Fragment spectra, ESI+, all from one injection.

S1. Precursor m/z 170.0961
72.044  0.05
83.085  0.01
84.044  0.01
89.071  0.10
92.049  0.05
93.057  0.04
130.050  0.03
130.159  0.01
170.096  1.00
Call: Ion formula C12H12N+; adduct and structure open. Eluted at 9.2 min.

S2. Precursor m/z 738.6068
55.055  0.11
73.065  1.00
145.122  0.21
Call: Fragments with one fitting formula: 145.122 C8H17O2+, 73.065 C4H9O+, 55.055 C4H7+. Candidate ion formulas, none certain: C40H84NO10+ (score 0.24, explains 93%). Eluted at 9.2 min.

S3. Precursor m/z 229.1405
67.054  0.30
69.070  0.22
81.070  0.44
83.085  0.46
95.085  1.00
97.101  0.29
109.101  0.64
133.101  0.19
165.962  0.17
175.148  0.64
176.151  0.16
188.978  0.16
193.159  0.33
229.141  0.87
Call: No confident match or formula. Eluted at 9.2 min.

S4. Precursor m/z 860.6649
71.085  0.26 = C5H11+
73.065  0.10 = C4H9O+
83.085  0.05 = C6H11+
85.101  0.20 = C6H13+
87.044  0.14 = C4H7O2+
89.060  1.00 = C4H9O2+
97.101  0.08 = C7H13+
111.117  0.05 = C8H15+
117.091  0.10 = C6H13O2+
130.086  0.09
131.070  0.05 = C6H11O3+
133.086  0.54 = C6H13O3+
177.112  0.22 = C8H17O4+
341.341  0.05 = C22H45O2+
Call: [M+NH4]+ of C44H90O14; a weak lead is CCCCCCCCCCCCCCCCCCOCCOCCOCCOCCOCCOCCOCCOCCOCCOCCOCCOCCOCCO or something close to it. (p = 0.50). Eluted at 9.2 min.
Structure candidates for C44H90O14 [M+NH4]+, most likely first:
50% CCCCCCCCCCCCCCCCCCOCCOCCOCCOCCOCCOCCOCCOCCOCCOCCOCCOCCOCCO
50% other

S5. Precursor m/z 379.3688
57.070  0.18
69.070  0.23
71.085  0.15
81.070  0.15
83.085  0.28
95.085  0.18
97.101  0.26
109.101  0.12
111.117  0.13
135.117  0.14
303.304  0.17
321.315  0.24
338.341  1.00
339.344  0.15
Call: Fragments with one fitting formula: 135.117 C10H15+, 111.117 C8H15+, 109.101 C8H13+, 97.101 C7H13+, 95.085 C7H11+, 83.085 C6H11+, 81.070 C6H9+, 71.085 C5H11+, 69.070 C5H9+, 57.070 C4H9+. Candidate ion formulas, none certain: C24H47N2O+ (score 0.23, explains 95%). Eluted at 9.3 min.

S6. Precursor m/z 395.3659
57.070  0.14 = C4H9+
69.070  0.12 = C5H9+
71.086  0.15 = C5H11+
81.070  0.31 = C6H9+
95.085  0.20 = C7H11+
97.101  0.12 = C7H13+
105.070  0.11 = C8H9+
109.101  0.13 = C8H13+
133.101  0.23 = C10H13+
145.101  0.35 = C11H13+
147.117  0.20 = C11H15+
159.117  0.36 = C12H15+
173.132  0.14 = C13H17+
395.367  1.00 = precursor
Call: C29H47+; most likely C29H50O2 as [M+H-2H2O]+. No structure assigned. Likely class: Steroids and steroid derivatives. (p = 0.86). Eluted at 9.3 min.

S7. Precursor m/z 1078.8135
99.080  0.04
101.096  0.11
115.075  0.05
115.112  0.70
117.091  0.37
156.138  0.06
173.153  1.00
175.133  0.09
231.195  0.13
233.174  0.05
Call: Fragments with one fitting formula: 173.153 C10H21O2+, 156.138 C9H18NO+, 117.091 C6H13O2+, 115.112 C7H15O+, 101.096 C6H13O+. Eluted at 9.3 min.

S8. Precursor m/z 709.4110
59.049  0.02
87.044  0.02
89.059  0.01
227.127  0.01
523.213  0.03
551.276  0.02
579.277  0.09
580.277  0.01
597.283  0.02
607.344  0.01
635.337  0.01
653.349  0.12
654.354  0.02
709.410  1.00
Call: Precursor loses C4H8 to 653.349. Fragments with one fitting formula: 89.059 C4H9O2+, 87.044 C4H7O2+, 59.049 C3H7O+. Candidate ion formulas, none certain: C33H61N2O14+ (score 0.16, explains 77%). Eluted at 9.3 min.

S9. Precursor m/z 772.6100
57.070  0.25 = C4H9+
59.049  0.18 = C3H7O+
71.086  0.25 = C5H11+
73.065  0.09 = C4H9O+
83.085  0.06 = C6H11+
85.101  0.18 = C6H13+
87.044  0.12 = C4H7O2+
89.060  1.00 = C4H9O2+
97.101  0.08 = C7H13+
117.091  0.16 = C6H13O2+
130.086  0.09
133.086  0.52 = C6H13O3+
177.112  0.22 = C8H17O4+
755.593  0.05
Call: [M+NH4]+ of C40H82O12; a weak lead is CCCCCCCCCCCCCCCCCCOCCOCCOCCOCCOCCOCCOCCOCCOCCOCCOCCO or something close to it. Likely class: Organooxygen compounds. (p = 0.57). Eluted at 9.3 min.
Structure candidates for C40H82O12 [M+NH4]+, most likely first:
57% CCCCCCCCCCCCCCCCCCOCCOCCOCCOCCOCCOCCOCCOCCOCCOCCOCCO
43% other

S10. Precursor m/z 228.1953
81.070  0.41 = C6H9+
83.085  0.46 = C6H11+
95.085  1.00 = C7H11+
97.101  0.34 = C7H13+
109.101  0.70 = C8H13+
116.951  0.34
119.975  0.43
134.962  0.28
141.983  0.25
142.991  0.35
163.965  1.00
175.148  0.83 = C13H19+ loss of 2 H2O + NH3
186.981  0.97
193.158  0.44 = C13H21O+ loss of H2O + NH3
Call: Ion formula C13H26NO2+; adduct and structure open. (p = 0.99). Eluted at 9.3 min.

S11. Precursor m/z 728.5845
57.070  0.24 = C4H9+
71.086  0.26 = C5H11+
73.065  0.08 = C4H9O+
83.085  0.07 = C6H11+
85.101  0.21 = C6H13+
87.044  0.08 = C4H7O2+
89.060  1.00
97.101  0.08 = C7H13+
117.091  0.07 = C6H13O2+
130.086  0.09
133.086  0.59
177.112  0.22
341.341  0.05 = C22H45O2+
711.558  0.06
Call: [M+NH4]+ of C38H78O11; a weak lead is CCCCCCCCCCCCCCCCCCOCCOCCOCCOCCOCCOCCOCCOCCOCCOCCO or something close to it. (p = 0.68). Eluted at 9.3 min.
Structure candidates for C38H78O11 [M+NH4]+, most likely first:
68% CCCCCCCCCCCCCCCCCCOCCOCCOCCOCCOCCOCCOCCOCCOCCOCCO
32% other

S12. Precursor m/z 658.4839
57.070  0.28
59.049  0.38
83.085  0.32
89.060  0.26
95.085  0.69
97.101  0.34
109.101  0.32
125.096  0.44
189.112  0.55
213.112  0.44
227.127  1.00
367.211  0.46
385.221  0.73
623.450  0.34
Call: Fragments with one fitting formula: 125.096 C8H13O+, 109.101 C8H13+, 97.101 C7H13+, 95.085 C7H11+, 89.060 C4H9O2+, 83.085 C6H11+, 59.049 C3H7O+, 57.070 C4H9+. Commonly read as 89.060 (polyethylene glycol unit), though other structures fit. Eluted at 9.3 min.

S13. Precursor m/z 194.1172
58.065  0.12 = C3H8N+
81.070  0.06 = C6H9+
89.060  0.17
93.070  0.05 = C7H9+
95.085  0.05 = C7H11+ loss of C4H5NO2
133.086  0.05
133.101  0.05 = C10H13+ loss of CH3NO2
135.044  0.31 = C8H7O2+ loss of C3H9N
135.117  0.06 = C10H15+ loss of CHNO2
149.060  0.05 = C9H9O2+ loss of C2H7N
152.081  0.05
153.054  0.07
175.148  0.07
194.117  1.00 = precursor
Call: C11H16NO2+; most likely C11H15NO2 as [M+H]+. No structure assigned. (p = 0.86). Eluted at 9.3 min.
Structure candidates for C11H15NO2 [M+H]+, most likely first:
10% 1,3-Benzodioxolylbutanamine, CCC(N)Cc1ccc2c(c1)OCO2
90% other

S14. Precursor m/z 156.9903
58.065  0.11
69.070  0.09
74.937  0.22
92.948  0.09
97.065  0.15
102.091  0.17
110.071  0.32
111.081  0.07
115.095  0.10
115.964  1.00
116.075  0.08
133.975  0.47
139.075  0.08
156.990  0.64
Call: Likely inorganic or metal-containing ion. This scan alone may not settle the call. (p = 0.78). Eluted at 9.4 min.

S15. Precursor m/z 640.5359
57.070  0.27 = C4H9+
71.086  0.26 = C5H11+
83.085  0.07 = C6H11+
85.101  0.18 = C6H13+
89.060  1.00
97.101  0.07 = C7H13+
130.086  0.08
133.086  0.50
177.112  0.19
283.263  0.52 = C18H35O2+
284.266  0.16
311.294  0.17 = C20H39O2+
312.297  0.12
623.509  0.10 = C34H71O9+ loss of NH3
Call: [M+NH4]+ of C34H70O9; a weak lead is CCCCCCCCCCCCCCCCCCOCCOCCOCCOCCOCCOCCOCCOCCO or something close to it. (p = 0.52). Eluted at 9.4 min.
Structure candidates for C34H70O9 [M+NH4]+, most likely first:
37% CCCCCCCCCCCCCCCCCCOCCOCCOCCOCCOCCOCCOCCOCCO
63% other

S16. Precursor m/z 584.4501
57.070  0.23 = C4H9+
69.967  0.21
71.086  0.22 = C5H11+
81.070  0.31 = C6H9+
89.059  0.44
99.044  0.26 = C5H7O2+
149.096  0.41 = C10H13O+
165.091  0.19 = C10H13O2+
167.107  0.42 = C10H15O2+
183.101  0.37 = C10H15O3+
195.101  0.38 = C11H15O3+
229.107  0.31 = C11H17O5+
275.165  0.41
293.175  1.00 = C17H25O4+
Call: Ion formula probably C33H62NO7+. (p = 0.58). Eluted at 9.4 min.

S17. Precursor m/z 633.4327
57.070  0.03 = C4H9+
69.070  0.01 = C5H9+
83.085  0.01 = C6H11+
89.060  0.01
95.085  0.03 = C7H11+
121.100  0.01 = C9H13+
149.096  0.01 = C10H13O+
305.171  0.02
349.160  0.04
377.189  0.02
377.232  0.02 = C22H33O5+
477.355  0.08 = C27H50NaO5+
615.424  0.03 = C35H60NaO7+ loss of H2O
633.432  1.00 = precursor
Call: Ion formula probably C35H62NaO8+. This ion alone may not settle the call. (p = 0.52). Eluted at 9.4 min.

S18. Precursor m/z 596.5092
57.070  0.24 = C4H9+
71.086  0.25 = C5H11+
73.065  0.07 = C4H9O+
83.086  0.04 = C6H11+
85.101  0.19 = C6H13+
89.060  1.00
97.101  0.06 = C7H13+
117.091  0.05 = C6H13O2+
130.086  0.08
133.086  0.55
177.112  0.18
327.201  0.09 = C14H31O8+
341.341  0.05
579.483  0.14 = C32H67O8+ loss of NH3
Call: [M+NH4]+ of C32H66O8; a weak lead is CCCCCCCCCCCCCCCCCCOCCOCCOCCOCCOCCOCCOCCO or something close to it. (p = 0.51). Eluted at 9.4 min.
Structure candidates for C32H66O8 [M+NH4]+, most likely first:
51% CCCCCCCCCCCCCCCCCCOCCOCCOCCOCCOCCOCCOCCO
49% other

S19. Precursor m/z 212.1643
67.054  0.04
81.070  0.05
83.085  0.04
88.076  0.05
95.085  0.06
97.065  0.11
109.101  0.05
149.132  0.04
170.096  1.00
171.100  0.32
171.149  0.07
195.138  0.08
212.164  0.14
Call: Ion formula probably C12H22NO2+. Much of the strong signal is not assigned to this ion. Eluted at 9.4 min.

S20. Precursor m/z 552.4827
57.070  0.30 = C4H9+
59.049  0.09 = C3H7O+
71.085  0.28 = C5H11+
73.065  0.05 = C4H9O+
83.086  0.06 = C6H11+
85.101  0.19 = C6H13+
89.060  1.00
97.101  0.08 = C7H13+
130.086  0.08
133.086  0.55
177.112  0.19
283.175  0.15 = C12H27O7+
535.456  0.19 = C30H63O7+ loss of NH3
Call: [M+NH4]+ of C30H62O7; a weak lead is CCCCCCCCCCCCCCCCCCOCCOCCOCCOCCOCCOCCO or something close to it. Likely class: Organooxygen compounds. (p = 0.67). Eluted at 9.4 min.
Structure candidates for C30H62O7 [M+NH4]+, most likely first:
67% CCCCCCCCCCCCCCCCCCOCCOCCOCCOCCOCCOCCO
33% other

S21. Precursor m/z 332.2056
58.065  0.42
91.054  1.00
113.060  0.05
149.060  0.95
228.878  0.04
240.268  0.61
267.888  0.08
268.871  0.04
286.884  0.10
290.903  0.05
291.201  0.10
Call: Fragments with one fitting formula: 113.060 C6H9O2+, 91.054 C7H7+, 58.065 C3H8N+. Commonly read as 91.054 (benzyl or tropylium), though other structures fit. Eluted at 9.4 min.

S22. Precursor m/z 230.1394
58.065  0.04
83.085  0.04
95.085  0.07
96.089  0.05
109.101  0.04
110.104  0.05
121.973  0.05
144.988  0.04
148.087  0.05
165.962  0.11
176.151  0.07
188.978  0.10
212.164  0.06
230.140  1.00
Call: Ion formula C12H16N5+; adduct and structure open. This scan alone may not settle the call. Eluted at 9.4 min.

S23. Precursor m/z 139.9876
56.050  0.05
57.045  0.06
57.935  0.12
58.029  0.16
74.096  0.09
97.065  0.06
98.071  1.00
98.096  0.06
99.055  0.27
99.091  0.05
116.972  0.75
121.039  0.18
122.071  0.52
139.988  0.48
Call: No confident match or formula. Eluted at 9.5 min.

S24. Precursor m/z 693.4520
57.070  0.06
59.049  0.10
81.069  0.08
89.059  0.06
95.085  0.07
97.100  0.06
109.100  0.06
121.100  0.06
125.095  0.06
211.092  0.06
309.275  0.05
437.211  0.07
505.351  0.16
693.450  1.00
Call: Fragments with one fitting formula: 89.059 C4H9O2+, 81.069 C6H9+, 59.049 C3H7O+, 57.070 C4H9+. Commonly read as 89.059 (polyethylene glycol unit), though other structures fit. Eluted at 9.5 min.

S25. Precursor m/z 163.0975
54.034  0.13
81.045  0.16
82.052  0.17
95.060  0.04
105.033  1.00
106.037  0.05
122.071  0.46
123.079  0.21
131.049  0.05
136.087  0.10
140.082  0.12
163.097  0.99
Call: Ion formula C8H11N4+; adduct and structure open. Eluted at 9.5 min.

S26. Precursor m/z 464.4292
57.070  0.94 = C4H9+
59.049  0.49 = C3H7O+
71.085  1.00 = C5H11+
85.101  0.71 = C6H13+
89.060  0.96
97.101  0.13 = C7H13+
99.117  0.14 = C7H15+
117.091  0.17 = C6H13O2+
133.085  0.42
171.138  0.17 = C10H19O2+
177.112  0.09
195.122  0.36 = C8H19O5+
423.321  0.08
447.405  0.63 = C26H55O5+ loss of NH3
Call: [M+NH4]+ of C26H54O5; a weak lead is 2-[2-[2-(2-octadecoxyethoxy)ethoxy]ethoxy]ethanol, CCCCCCCCCCCCCCCCCCOCCOCCOCCOCCO or something close to it. Likely class: Organooxygen compounds. (p = 0.52). Eluted at 9.5 min.
Structure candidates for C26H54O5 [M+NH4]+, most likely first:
42% 2-[2-[2-(2-octadecoxyethoxy)ethoxy]ethoxy]ethanol, CCCCCCCCCCCCCCCCCCOCCOCCOCCOCCO
58% other

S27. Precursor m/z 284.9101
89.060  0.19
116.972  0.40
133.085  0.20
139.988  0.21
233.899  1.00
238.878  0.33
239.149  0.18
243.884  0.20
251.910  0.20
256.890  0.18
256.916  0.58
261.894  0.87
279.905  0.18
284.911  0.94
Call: Likely inorganic or metal-containing ion. (p = 0.80). Eluted at 9.5 min.

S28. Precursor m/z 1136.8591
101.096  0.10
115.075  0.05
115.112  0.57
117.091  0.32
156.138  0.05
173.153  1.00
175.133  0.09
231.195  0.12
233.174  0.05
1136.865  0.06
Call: Fragments with one fitting formula: 173.153 C10H21O2+, 117.091 C6H13O2+, 115.112 C7H15O+, 115.075 C6H11O2+, 101.096 C6H13O+. Eluted at 9.5 min.

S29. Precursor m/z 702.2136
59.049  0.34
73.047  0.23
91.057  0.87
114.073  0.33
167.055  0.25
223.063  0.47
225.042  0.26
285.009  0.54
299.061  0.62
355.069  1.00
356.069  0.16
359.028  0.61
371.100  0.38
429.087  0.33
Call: Likely siloxane background ion. (p = 0.95). Eluted at 9.5 min.

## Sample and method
Source given for the study: built environment
MS platform: Q Exactive
Sample metadata: method: C18 positive ESI Q Exactive Plus; setting: office building; material: metal surface swab; surface location: MensRestroom_DoorHandle; extract: 50% ethanol
Title: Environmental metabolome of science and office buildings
